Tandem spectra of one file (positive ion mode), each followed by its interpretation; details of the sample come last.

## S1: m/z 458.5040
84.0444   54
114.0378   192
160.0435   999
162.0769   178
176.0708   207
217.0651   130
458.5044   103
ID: Small ions: 162.0769 C6H12NO4+, 84.0444 C4H6NO+. Retention time: 241 s.

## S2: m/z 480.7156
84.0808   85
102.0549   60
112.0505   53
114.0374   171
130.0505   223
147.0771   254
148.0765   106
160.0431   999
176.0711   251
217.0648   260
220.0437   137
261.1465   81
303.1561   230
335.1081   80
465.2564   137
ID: Small ions: 147.0771 C5H11N2O3+, 130.0505 C5H8NO3+, 112.0505 C4H6N3O+, 102.0549 C4H8NO2+, 84.0808 C5H10N+. Retention time: 266 s.

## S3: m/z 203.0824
91.0545   999 (C7H7+)
103.0548   77 (C8H7+)
134.0190   412
147.0264   42
203.0820   603 (C11H11N2O2+ precursor)
ID: Best ion formula, uncertain: C11H11N2O2+. May be an in-source fragment. Confidence 0.90. Retention time: 390 s.

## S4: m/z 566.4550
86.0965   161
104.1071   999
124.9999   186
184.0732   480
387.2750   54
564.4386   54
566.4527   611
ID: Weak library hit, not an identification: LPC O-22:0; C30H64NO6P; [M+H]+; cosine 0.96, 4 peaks. Small ions: 104.1071 C5H14NO+, 86.0965 C5H12N+. Possible markers: 104.1071 (choline). Retention time: 990 s.

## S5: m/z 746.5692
86.0968   37
184.0740   999 (C5H15NO4P+)
387.3358   156
744.5880   19
746.5695   143 (C41H81NO8P+ precursor)
ID: C41H81NO8P+; most likely C41H80NO8P as [M+H]+. No structure assigned. Confidence 0.78. Retention time: 997 s.

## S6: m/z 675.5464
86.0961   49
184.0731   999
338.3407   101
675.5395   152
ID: The ion is C37H76N2O6P+. Retention time: 1062 s.

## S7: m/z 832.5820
86.0966   78 (C5H12N+)
184.0739   999
649.5156   43
830.5677   102
832.5811   247 (C46H84NNaO8P+ precursor)
ID: Best ion formula, uncertain: C46H84NNaO8P+. Likely class: Glycerophospholipids. This ion alone may not settle the call. Confidence 0.86. Retention time: 1161 s.

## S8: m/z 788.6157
86.0971   53 (C5H12N+)
184.0742   999 (C5H15NO4P+)
786.5974   105
788.6122   130 (C44H87NO8P+ precursor)
ID: C44H87NO8P+; most likely C44H86NO8P as [M+H]+. No structure assigned. Confidence 0.78. Retention time: 1302 s.

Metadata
Source: Mus musculus
Acquired on: impact II
Preparation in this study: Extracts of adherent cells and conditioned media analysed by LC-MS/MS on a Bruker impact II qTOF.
Sample: time: 3 h post exposure; strain: LA-4; material: conditioned medium; treatment: exposed to B. thailandensis
Data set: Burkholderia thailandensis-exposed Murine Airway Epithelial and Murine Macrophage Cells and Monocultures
